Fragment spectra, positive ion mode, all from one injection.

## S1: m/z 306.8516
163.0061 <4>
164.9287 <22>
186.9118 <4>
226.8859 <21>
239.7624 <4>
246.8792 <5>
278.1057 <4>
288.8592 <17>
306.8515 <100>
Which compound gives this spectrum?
Reads as inorganic or metal-containing ion. This scan alone may not settle the call. Estimated probability 0.78. It comes off at 0.5 min.

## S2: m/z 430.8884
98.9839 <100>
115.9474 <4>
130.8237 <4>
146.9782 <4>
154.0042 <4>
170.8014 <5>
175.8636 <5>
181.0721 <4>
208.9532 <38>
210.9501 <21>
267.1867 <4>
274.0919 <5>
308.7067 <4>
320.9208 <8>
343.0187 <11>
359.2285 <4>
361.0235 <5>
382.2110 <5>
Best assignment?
Reads as inorganic or metal-containing ion. Estimated probability 0.80. It comes off at 0.4 min.

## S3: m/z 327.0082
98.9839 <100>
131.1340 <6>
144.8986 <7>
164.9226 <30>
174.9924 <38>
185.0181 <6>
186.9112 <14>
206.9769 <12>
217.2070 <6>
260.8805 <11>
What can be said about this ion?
Ion formula probably C9H19Cl3O4P+. It comes off at 0.8 min.

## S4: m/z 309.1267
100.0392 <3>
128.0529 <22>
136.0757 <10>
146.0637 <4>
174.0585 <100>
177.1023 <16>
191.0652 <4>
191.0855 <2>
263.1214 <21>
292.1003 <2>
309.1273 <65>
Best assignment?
Likely benzylpenilloic acid, CC1(C)SC(CNC(=O)Cc2ccccc2)NC1C(=O)O (C15H20N2O3S, [M+H]+). Likely class: Carboxylic acids and derivatives. Estimated probability 0.78. It comes off at 2.9 min.
Ranked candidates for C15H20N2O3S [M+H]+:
- benzylpenilloic acid, CC1(C)SC(CNC(=O)Cc2ccccc2)NC1C(=O)O, p=78%
- not listed, p=22%
Annotated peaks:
- 309.1273 precursor
- 263.1214 C14H19N2OS+
- 177.1023 C10H13N2O+
- 174.0585 C7H12NO2S+ (piece *CC1NC(C(=O)O)C(C)(C)S1)
- 136.0757 C8H10NO+ (piece *NC(=O)Cc1ccccc1)
- 128.0529 C6H10NS+

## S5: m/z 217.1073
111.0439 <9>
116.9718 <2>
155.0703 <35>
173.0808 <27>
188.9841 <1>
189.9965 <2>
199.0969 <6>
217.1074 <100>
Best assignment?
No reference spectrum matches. Ranked ion formulas (unconfirmed): C10H17O5+, score 0.88. The first would be C10H16O5 as [M+H]+. Assuming C10H17O5+: fragment formulas: 199.0969 C10H15O4+, 173.0808 C8H13O4+, 155.0703 C8H11O3+, 111.0439 C6H7O2+. Mass differences fit H2O to 199.0969. It comes off at 1.4 min.

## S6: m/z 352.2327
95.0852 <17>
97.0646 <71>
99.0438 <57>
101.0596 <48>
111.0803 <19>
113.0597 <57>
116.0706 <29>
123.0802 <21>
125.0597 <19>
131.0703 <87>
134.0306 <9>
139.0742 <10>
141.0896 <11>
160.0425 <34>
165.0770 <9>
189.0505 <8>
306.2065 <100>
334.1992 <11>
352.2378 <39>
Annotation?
Composition C16H34NO7+; not identified further. Estimated probability 0.98. It comes off at 3.0 min.
Annotated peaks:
- 131.0703 C6H11O3+
- 125.0597 C7H9O2+
- 123.0802 C8H11O+
- 113.0597 C6H9O2+
- 111.0803 C7H11O+
- 101.0596 C5H9O2+
- 99.0438 C5H7O2+
- 97.0646 C6H9O+
- 95.0852 C7H11+

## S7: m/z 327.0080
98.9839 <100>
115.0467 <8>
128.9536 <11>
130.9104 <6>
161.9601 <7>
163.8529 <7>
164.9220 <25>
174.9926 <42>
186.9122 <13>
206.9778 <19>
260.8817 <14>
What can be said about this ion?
Ion formula probably C9H19Cl3O4P+. It comes off at 1.8 min.

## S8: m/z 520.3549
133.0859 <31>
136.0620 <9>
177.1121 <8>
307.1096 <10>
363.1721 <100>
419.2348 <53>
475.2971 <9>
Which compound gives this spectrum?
[M+NH4]+ of C30H47O4P; best candidate, uncertain: bis(2,4-ditert-butylphenyl) ethyl phosphate, CCOP(=O)(Oc1ccc(C(C)(C)C)cc1C(C)(C)C)Oc1ccc(C(C)(C)C)cc1C(C)(C)C. Estimated probability 0.61. It comes off at 3.0 min.
Ranked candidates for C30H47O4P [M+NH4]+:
- bis(2,4-ditert-butylphenyl) ethyl phosphate, CCOP(=O)(Oc1ccc(C(C)(C)C)cc1C(C)(C)C)Oc1ccc(C(C)(C)C)cc1C(C)(C)C, p=61%
- not listed, p=39%
Annotated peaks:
- 475.2971 C28H44O4P+
- 419.2348 C24H36O4P+
- 363.1721 C20H28O4P+
- 307.1096 C16H20O4P+

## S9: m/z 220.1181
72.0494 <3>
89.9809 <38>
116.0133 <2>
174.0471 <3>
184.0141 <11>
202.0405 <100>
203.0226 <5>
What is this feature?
Composition C9H18NO5+; not identified further. This scan alone may not settle the call. Some main peaks are unassigned, so the spectrum may be mixed. It comes off at 2.8 min.

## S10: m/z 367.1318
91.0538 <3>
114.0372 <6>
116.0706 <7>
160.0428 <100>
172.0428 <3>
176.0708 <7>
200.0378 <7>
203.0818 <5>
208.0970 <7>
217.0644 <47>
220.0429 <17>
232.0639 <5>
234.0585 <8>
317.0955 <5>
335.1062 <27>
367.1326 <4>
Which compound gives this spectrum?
Likely COC(=O)C(NC(=O)Cc1ccccc1)C1NC(C(=O)O)C(C)(C)S1 (C17H22N2O5S, [M+H]+). Likely class: Carboxylic acids and derivatives. Estimated probability 0.72. It comes off at 2.8 min.
Ranked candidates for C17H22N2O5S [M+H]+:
- COC(=O)C(NC(=O)Cc1ccccc1)C1NC(C(=O)O)C(C)(C)S1, p=72%
- not listed, p=28%
Annotated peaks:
- 367.1326 precursor
- 335.1062 C16H19N2O4S+
- 317.0955 C16H17N2O3S+
- 234.0585 C12H12NO2S+
- 232.0639 C9H14NO4S+ (piece *C(C(=O)OC)C1NC(C(=O)O)C(C)(C)S1)
- 220.0429 C11H10NO2S+
- 208.0970 C11H14NO3+ (piece *C(NC(=O)Cc1ccccc1)C(=O)OC)
- 203.0818 C11H11N2O2+
- 200.0378 C8H10NO3S+
- 176.0708 C10H10NO2+
- 160.0428 C6H10NO2S+ (piece *C1NC(C(=O)O)C(C)(C)S1)
- 116.0706 C5H10NO2+
- 114.0372 C5H8NS+

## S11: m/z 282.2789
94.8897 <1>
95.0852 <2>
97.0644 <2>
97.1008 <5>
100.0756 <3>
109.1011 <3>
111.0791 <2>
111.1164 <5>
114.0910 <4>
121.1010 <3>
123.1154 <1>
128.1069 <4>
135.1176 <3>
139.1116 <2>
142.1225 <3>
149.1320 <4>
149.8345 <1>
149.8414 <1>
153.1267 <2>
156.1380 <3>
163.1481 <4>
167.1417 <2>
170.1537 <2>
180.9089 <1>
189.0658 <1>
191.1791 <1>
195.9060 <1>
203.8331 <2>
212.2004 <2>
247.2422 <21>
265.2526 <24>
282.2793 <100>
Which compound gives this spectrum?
A weak lead: FA 18:1 amide, C18H35NO, [M+H]+. Estimated probability 0.59. It comes off at 0.2 min.
Annotated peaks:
- 282.2793 precursor
- 265.2526 C18H33O+
- 247.2422 C18H31+
- 212.2004 C13H26NO+
- 170.1537 C10H20NO+
- 156.1380 C9H18NO+
- 153.1267 C10H17O+
- 149.1320 C11H17+
- 142.1225 C8H16NO+
- 139.1116 C9H15O+
- 135.1176 C10H15+
- 128.1069 C7H14NO+
- 121.1010 C9H13+
- 114.0910 C6H12NO+
- 111.1164 C8H15+
- 109.1011 C8H13+
- 100.0756 C5H10NO+
- 97.1008 C7H13+
- 97.0644 C6H9O+
- 95.0852 C7H11+

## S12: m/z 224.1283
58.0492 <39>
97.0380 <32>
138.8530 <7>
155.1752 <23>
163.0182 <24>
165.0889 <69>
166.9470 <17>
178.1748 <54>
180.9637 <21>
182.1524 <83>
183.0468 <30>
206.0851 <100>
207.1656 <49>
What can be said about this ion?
Ion formula probably C12H18NO3+. This scan alone may not settle the call. Some main peaks are unassigned, so the spectrum may be mixed. It comes off at 1.7 min.

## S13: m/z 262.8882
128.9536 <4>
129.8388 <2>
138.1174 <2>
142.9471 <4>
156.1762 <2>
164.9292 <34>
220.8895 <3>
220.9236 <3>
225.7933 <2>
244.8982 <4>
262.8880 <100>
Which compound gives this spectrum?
Reads as inorganic or metal-containing ion. Estimated probability 0.80. It comes off at 1.5 min.

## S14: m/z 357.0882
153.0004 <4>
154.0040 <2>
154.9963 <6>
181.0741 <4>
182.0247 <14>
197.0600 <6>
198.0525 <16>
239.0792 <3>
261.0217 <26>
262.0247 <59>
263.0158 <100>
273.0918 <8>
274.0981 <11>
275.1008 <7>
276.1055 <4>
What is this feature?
Composition C16H18N2NaO4S+; not identified further. It comes off at 2.8 min.

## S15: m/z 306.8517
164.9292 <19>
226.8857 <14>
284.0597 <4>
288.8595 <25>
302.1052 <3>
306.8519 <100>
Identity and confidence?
Reads as inorganic or metal-containing ion. This scan alone may not settle the call. Estimated probability 0.78. It comes off at 1.5 min.

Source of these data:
Organism: Homo sapiens
Mass spectrometer: LTQ Orbitrap Velos
Method: lipidomics, positive mode
Material: Calu-3 2B4 cells
Time: 0 hours
Treatment: MERS-CoV expressing RFP infection
Dataset: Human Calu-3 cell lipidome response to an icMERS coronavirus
